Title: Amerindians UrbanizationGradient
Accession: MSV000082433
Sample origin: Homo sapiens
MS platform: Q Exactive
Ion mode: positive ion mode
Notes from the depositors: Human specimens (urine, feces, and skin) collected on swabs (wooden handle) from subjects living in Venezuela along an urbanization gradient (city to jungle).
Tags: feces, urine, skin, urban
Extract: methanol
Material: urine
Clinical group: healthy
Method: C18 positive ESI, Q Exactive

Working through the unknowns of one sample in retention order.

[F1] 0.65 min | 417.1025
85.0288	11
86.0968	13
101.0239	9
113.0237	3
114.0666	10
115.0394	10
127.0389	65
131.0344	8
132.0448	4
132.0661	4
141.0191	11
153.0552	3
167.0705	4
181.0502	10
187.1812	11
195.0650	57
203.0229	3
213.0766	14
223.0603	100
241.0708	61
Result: Candidate ion formulas, none certain: C14H23N2NaO9P+ 0.12. Mass differences fit C6H8O6 to 241.0708. Fragments with one fitting formula: 141.0191 C6H5O4+, 115.0394 C5H7O3+, 101.0239 C4H5O3+, 86.0968 C5H12N+, 85.0288 C4H5O2+.

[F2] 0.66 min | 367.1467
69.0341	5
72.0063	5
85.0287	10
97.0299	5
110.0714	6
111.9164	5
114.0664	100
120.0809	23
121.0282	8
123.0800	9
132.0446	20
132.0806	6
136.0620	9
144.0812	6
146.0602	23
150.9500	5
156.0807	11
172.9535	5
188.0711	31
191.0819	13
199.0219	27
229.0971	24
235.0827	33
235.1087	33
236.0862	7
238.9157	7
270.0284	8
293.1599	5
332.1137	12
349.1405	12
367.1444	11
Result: Ion formula probably C15H24N2NaO7+. This ion alone may not settle the call. Estimated probability 0.52.
Peaks:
- 69.0341 C4H5O+
- 85.0287 C4H5O2+
- 120.0809 C8H10N+
- 121.0282 C7H5O2+
- 123.0800 C8H11O+
- 132.0446 C8H6NO+
- 132.0806 C9H10N+
- 144.0812 C10H10N+
- 146.0602 C9H8NO+
- 156.0807 C11H10N+
- 188.0711 C11H10NO2+
- 191.0819 C10H11N2O2+
- 199.0219 C6H8NaO6+
- 229.0971 C13H13N2O2+
- 235.0827 C10H14NNaO4+•
- 235.1087 C12H15N2O3+
- 367.1444 precursor

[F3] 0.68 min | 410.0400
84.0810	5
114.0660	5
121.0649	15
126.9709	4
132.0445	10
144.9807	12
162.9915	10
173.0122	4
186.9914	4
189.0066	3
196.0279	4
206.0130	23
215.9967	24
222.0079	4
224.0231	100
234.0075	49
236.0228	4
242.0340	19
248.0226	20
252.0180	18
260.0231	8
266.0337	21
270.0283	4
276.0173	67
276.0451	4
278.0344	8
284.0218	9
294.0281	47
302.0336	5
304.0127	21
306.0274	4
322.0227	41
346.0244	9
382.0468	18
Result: Likely metal adduct ion. Estimated probability 0.64.

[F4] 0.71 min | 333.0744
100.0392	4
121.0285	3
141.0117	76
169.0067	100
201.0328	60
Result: Likely COC(=O)Cc1cn(C2OC(CO)C(O)C2O)c(=S)[nH]c1=O (C12H16N2O7S, [M+H]+). Class: Pyrimidine nucleosides. Estimated probability 0.74.
Candidates, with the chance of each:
- COC(=O)Cc1cn(C2OC(CO)C(O)C2O)c(=S)[nH]c1=O as [M+H]+ 0.74
- COC(=O)CSc1[nH]c(=O)cc[n+]1C1OC(CO)C(O)C1O as [M+H]+ 0.04
- none of these 0.22
Peaks:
- 141.0117 C5H5N2OS+
- 169.0067 C6H5N2O2S+
- 201.0328 C7H9N2O3S+ (piece *n1cc(CC(=O)OC)c(=O)[nH]c1=S)

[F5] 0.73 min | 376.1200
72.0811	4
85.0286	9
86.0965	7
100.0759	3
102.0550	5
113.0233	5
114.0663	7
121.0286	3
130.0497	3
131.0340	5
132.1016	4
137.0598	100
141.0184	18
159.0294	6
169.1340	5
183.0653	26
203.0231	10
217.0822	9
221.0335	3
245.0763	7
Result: Fragments with one fitting formula: 114.0663 C4H8N3O+, 102.0550 C4H8NO2+, 86.0965 C5H12N+, 85.0286 C4H5O2+.

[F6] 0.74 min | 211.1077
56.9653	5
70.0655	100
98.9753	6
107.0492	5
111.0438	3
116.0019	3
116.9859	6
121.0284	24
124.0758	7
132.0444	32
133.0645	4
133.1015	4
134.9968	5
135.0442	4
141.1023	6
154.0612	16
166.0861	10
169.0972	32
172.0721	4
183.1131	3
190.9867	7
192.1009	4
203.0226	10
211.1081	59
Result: C10H15N2O3+; most likely C10H14N2O3 as [M+H]+. No structure assigned. Estimated probability 0.75.
Peaks:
- 70.0655 C4H8N+
- 107.0492 C7H7O+
- 121.0284 C7H5O2+ (C3H10N2O lost)
- 124.0758 C7H10NO+ (C3H5NO2 lost)
- 132.0444 C8H6NO+ (C2H9NO2 lost)
- 133.0645 C9H9O+ (CH6N2O2 lost)
- 135.0442 C8H7O2+ (C2H8N2O lost)
- 141.1023 C7H13N2O+ (C3H2O2 lost)
- 166.0861 C9H12NO2+ (CH3NO lost)
- 169.0972 C8H13N2O2+ (C2H2O lost)
- 211.1081 precursor

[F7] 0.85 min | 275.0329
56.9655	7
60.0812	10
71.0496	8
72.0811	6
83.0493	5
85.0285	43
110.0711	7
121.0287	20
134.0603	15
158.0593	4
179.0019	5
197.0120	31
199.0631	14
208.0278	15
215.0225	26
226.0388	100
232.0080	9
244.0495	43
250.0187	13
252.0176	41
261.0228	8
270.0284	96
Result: Fragments with one fitting formula: 85.0285 C4H5O2+, 83.0493 C5H7O+, 72.0811 C4H10N+, 71.0496 C4H7O+, 60.0812 C3H10N+.

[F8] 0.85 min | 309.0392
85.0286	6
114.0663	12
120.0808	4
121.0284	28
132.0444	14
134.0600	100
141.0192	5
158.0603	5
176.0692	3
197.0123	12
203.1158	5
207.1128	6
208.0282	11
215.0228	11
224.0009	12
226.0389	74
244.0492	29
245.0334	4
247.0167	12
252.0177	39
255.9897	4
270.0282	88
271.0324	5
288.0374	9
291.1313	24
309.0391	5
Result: Likely metal adduct ion. Estimated probability 0.51.

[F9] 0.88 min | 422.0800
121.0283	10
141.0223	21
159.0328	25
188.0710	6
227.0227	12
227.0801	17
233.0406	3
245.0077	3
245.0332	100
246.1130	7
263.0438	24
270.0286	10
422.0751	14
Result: Candidate ion formulas, none certain: C17H22NNaO6PS+ 0.20.

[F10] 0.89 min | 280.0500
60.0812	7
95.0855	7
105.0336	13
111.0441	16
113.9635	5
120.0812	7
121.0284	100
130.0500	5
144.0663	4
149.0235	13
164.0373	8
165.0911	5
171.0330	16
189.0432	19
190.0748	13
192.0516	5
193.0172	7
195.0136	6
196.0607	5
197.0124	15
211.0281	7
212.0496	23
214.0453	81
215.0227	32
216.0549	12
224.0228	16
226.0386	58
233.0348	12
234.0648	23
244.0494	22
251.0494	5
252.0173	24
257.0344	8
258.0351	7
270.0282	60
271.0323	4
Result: Fragments with one fitting formula: 120.0812 C8H10N+, 111.0441 C6H7O2+, 95.0855 C7H11+, 60.0812 C3H10N+.

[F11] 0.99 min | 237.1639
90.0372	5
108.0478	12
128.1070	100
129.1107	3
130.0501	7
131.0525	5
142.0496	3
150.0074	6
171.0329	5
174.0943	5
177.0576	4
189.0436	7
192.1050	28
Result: No annotation.

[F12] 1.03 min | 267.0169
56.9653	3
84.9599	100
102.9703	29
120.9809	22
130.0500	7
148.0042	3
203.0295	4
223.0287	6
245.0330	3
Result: Probably not a sample metabolite as such: calcium adduct ion, CaC10H11O6+. Estimated probability 0.74.

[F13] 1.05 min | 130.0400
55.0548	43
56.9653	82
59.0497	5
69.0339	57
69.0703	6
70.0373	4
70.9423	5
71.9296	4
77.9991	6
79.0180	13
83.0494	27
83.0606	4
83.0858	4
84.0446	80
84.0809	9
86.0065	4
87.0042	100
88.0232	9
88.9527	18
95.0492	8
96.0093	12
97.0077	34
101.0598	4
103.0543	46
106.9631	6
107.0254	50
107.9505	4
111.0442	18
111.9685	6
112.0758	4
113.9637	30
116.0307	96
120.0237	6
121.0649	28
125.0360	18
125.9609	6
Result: Fragments with one fitting formula: 95.0492 C6H7O+, 79.0180 C5H3O+, 69.0339 C4H5O+.

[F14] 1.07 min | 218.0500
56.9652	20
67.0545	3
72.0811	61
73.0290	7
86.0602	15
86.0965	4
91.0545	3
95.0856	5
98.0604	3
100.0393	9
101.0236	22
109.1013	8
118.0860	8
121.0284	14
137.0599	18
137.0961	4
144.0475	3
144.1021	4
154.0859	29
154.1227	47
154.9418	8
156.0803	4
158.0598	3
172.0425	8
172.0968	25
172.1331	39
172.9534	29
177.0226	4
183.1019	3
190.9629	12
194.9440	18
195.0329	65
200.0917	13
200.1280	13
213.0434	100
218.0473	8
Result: Fragments with one fitting formula: 101.0236 C4H5O3+, 100.0393 C4H6NO2+, 95.0856 C7H11+, 86.0602 C4H8NO+, 73.0290 C3H5O2+, 72.0811 C4H10N+.

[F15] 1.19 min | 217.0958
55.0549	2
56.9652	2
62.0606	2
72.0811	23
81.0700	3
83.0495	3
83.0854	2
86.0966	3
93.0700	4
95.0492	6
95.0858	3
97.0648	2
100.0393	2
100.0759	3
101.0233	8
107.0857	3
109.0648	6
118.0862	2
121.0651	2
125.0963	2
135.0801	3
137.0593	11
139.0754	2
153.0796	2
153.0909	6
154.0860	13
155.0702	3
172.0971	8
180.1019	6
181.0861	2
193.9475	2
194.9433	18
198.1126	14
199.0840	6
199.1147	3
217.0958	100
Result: Fragments with one fitting formula: 172.0971 C8H14NO3+, 125.0963 C8H13O+, 121.0651 C8H9O+, 107.0857 C8H11+, 100.0759 C5H10NO+, 100.0393 C4H6NO2+, 97.0648 C6H9O+, 95.0858 C7H11+, 95.0492 C6H7O+, 93.0700 C7H9+, 86.0966 C5H12N+, 83.0854 C6H11+, 83.0495 C5H7O+, 81.0700 C6H9+, 72.0811 C4H10N+, 62.0606 C2H8NO+, 55.0549 C4H7+.
